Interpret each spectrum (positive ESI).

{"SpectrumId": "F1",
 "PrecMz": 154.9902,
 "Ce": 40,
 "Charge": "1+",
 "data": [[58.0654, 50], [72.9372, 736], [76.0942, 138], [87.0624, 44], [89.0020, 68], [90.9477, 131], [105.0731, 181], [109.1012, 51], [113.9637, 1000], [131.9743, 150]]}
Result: Likely inorganic or metal-containing ion. Eluted at 7.5 min.

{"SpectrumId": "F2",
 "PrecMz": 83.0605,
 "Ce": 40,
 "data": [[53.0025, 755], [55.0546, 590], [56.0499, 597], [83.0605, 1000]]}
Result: Likely formula C4H6N2 ([M+H]+, ion C4H7N2+). Eluted at 7.7 min.

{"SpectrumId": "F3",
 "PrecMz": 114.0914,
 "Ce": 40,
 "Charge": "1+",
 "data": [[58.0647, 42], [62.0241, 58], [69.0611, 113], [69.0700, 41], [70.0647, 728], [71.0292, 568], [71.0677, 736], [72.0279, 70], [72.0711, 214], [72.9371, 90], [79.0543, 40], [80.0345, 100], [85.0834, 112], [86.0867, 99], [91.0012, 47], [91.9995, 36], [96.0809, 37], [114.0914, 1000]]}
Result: Composition C6H12NO+; not identified further. The spectrum may be mixed. Eluted at 7.9 min.

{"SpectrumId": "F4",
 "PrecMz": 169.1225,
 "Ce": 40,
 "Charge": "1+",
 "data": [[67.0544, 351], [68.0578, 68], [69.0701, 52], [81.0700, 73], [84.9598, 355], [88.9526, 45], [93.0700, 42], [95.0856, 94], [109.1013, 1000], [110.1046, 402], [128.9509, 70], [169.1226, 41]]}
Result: Precursor loses C2H4O2 to 109.1013. Fragments with one fitting formula: 109.1013 C8H13+, 95.0856 C7H11+, 81.0700 C6H9+, 69.0701 C5H9+, 67.0544 C5H7+. Eluted at 7.9 min.

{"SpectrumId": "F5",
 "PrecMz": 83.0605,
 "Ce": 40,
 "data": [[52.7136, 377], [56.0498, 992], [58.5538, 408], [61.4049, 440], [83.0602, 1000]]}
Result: Composition C4H7N2+; not identified further. This scan alone may not settle the call. Eluted at 7.9 min.

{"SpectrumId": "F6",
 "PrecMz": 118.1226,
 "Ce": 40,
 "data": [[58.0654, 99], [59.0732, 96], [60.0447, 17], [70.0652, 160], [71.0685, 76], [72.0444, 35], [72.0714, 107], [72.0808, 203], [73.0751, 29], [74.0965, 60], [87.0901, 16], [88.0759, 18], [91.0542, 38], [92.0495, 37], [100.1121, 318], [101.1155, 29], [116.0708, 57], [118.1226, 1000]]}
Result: Tentatively N,N-Diethylethanolamine, CCN(CC)CCO (C6H15NO, [M+H]+). The spectrum may be mixed. Eluted at 8.0 min.
Possible structures for C6H15NO [M+H]+ (probability): N,N-Diethylethanolamine, CCN(CC)CCO, p=0.61; none of these, p=0.39
Fragment ions: m/z 58.0654 C3H8N+ (loss of C3H8O); m/z 60.0447 C2H6NO+ (loss of C4H10); m/z 70.0652 C4H8N+ (loss of C2H8O); m/z 72.0808 C4H10N+ (loss of C2H6O); m/z 74.0965 C4H12N+ (loss of C2H4O); m/z 88.0759 C4H10NO+ (loss of C2H6); m/z 100.1121 C6H14N+ (loss of H2O); m/z 118.1226 C6H16NO+ precursor

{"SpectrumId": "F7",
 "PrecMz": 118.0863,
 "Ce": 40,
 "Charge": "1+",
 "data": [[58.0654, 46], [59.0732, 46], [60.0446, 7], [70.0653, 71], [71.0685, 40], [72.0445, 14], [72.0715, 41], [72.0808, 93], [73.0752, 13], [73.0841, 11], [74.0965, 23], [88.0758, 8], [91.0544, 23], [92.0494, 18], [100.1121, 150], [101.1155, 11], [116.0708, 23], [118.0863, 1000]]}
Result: Composition C5H12NO2+; not identified further. Eluted at 8.0 min.

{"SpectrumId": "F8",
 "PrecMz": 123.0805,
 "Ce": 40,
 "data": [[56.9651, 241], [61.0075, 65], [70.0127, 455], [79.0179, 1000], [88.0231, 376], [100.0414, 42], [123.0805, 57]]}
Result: Likely formula C8H10O ([M+H]+, ion C8H11O+). Much of the strong signal is not assigned to this ion. The spectrum may be mixed. Eluted at 8.0 min.

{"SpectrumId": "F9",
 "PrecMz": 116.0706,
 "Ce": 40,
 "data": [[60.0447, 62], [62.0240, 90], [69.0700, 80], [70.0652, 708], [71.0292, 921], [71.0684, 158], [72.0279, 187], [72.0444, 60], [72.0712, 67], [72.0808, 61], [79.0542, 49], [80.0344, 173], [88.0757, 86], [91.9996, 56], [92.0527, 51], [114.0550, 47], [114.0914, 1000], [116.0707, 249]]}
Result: Precursor loses CH2O2 to 70.0652. Fragments with one fitting formula: 88.0757 C4H10NO+, 72.0808 C4H10N+, 72.0444 C3H6NO+, 70.0652 C4H8N+, 69.0700 C5H9+, 60.0447 C2H6NO+. Commonly read as 70.0652 (proline immonium), though other structures fit. Eluted at 8.1 min.

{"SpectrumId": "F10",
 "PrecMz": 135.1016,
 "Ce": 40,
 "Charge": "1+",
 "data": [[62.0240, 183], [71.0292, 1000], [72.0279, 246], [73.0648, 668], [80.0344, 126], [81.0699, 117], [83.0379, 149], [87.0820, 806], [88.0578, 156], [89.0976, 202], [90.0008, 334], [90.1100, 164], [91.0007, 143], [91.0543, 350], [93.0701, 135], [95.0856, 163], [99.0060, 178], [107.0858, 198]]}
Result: Likely formula C6H14O3 ([M+H]+, ion C6H15O3+). Much of the strong signal is not assigned to this ion. Eluted at 8.1 min.

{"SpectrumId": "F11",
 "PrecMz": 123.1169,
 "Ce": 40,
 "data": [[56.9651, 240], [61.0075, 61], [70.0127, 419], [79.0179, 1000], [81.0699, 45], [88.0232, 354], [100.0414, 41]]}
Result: Best ion formula, uncertain: C9H15+. Much of the strong signal is not assigned to this ion. The spectrum may be mixed. Eluted at 8.1 min.

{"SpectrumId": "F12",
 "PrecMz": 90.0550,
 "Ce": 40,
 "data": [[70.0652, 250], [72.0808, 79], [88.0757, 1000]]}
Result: Not annotated. The spectrum may be mixed. Eluted at 8.1 min.

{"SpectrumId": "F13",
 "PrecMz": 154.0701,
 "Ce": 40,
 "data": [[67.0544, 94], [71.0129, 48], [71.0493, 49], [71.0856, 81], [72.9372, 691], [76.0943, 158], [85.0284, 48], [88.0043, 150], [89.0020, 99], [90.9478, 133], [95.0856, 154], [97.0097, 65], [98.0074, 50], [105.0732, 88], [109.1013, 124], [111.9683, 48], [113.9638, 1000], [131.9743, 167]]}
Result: Fragments with one fitting formula: 95.0856 C7H11+, 67.0544 C5H7+. Eluted at 8.1 min.

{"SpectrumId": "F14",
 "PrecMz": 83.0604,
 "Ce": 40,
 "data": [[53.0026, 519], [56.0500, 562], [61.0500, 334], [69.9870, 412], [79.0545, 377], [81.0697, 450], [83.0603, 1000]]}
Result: Likely formula C4H6N2 ([M+H]+, ion C4H7N2+). Much of the strong signal is not assigned to this ion. Eluted at 8.1 min.

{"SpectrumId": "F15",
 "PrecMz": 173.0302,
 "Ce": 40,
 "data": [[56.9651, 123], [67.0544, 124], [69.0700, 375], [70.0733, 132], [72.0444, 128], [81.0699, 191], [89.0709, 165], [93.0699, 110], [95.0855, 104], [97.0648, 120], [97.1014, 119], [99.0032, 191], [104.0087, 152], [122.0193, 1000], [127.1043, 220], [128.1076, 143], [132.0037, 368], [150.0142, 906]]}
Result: No annotation. Eluted at 8.1 min.

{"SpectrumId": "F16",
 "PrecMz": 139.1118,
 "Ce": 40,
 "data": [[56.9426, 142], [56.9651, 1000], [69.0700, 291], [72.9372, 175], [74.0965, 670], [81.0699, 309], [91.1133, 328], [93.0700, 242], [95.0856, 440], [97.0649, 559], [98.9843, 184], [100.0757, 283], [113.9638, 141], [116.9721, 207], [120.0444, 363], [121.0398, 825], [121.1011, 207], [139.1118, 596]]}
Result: Precursor loses C3H6 to 97.0649. Fragments with one fitting formula: 121.1011 C9H13+, 97.0649 C6H9O+, 95.0856 C7H11+, 93.0700 C7H9+, 81.0699 C6H9+, 69.0700 C5H9+. The spectrum may be mixed. Eluted at 8.1 min.

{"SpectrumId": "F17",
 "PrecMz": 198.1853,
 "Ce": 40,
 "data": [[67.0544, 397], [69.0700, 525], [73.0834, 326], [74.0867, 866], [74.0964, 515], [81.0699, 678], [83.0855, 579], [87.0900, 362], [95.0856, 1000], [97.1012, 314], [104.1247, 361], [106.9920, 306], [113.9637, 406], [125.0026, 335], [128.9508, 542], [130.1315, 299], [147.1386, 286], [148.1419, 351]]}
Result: Best ion formula, uncertain: C12H24NO+. Eluted at 8.2 min.

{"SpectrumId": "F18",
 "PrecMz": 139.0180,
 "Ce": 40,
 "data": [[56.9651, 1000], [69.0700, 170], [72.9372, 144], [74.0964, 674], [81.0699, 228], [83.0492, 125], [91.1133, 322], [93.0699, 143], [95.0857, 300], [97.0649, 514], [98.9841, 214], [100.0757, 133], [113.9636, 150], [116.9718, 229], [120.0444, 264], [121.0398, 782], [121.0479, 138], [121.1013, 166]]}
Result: No annotation. The spectrum may be mixed. Eluted at 8.2 min.

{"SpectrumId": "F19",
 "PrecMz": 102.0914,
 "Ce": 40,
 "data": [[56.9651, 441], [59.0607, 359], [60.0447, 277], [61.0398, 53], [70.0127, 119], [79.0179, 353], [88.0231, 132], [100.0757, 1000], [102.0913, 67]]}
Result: Composition C5H12NO+; not identified further. Much of the strong signal is not assigned to this ion. The spectrum may be mixed. Eluted at 8.2 min.

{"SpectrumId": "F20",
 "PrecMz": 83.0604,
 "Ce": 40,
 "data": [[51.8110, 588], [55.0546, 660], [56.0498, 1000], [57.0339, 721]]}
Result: Likely formula C4H6N2 ([M+H]+, ion C4H7N2+). Eluted at 8.5 min.

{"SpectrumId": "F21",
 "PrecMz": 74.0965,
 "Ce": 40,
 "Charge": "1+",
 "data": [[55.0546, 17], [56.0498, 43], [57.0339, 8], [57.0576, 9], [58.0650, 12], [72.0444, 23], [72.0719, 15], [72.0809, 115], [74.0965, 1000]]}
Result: Likely formula C4H11N ([M+H]+, ion C4H12N+). The spectrum may be mixed. Eluted at 8.6 min.

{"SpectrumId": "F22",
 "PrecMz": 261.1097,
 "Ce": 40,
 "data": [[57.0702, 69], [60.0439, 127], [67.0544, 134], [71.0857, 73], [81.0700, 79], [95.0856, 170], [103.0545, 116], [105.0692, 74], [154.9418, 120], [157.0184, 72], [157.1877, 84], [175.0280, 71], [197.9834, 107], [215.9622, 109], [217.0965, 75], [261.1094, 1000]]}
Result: Composition C13H18NaO4+; not identified further. This ion alone may not settle the call. Eluted at 8.7 min.

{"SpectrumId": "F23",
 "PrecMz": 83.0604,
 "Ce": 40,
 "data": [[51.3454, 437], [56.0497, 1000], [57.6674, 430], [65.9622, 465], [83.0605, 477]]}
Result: Likely formula C4H6N2 ([M+H]+, ion C4H7N2+). Eluted at 8.7 min.

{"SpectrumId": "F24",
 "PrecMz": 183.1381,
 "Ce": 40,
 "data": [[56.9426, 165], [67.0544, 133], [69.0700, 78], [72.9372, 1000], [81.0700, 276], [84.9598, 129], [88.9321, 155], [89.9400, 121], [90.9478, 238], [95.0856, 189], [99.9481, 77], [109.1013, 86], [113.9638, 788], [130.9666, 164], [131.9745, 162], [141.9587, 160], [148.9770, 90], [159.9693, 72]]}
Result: Best ion formula, uncertain: C11H19O2+. The call may need more than this one scan. Much of the strong signal is not assigned to this ion. The spectrum may be mixed. Eluted at 8.7 min.

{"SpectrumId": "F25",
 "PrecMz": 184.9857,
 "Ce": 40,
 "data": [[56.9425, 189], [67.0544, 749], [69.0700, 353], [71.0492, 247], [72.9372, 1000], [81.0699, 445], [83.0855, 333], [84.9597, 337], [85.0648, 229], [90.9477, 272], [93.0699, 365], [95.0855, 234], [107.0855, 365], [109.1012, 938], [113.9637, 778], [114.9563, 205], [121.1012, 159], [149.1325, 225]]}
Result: Unknown. The spectrum may be mixed. Eluted at 8.8 min.

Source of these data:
Sample origin: Caenorhabditis elegans
Treatment: heat shock
Extract: Unfractionated
Method: positive mode
Title: Heatshock response of C. elegans using IROA (II)
Accession: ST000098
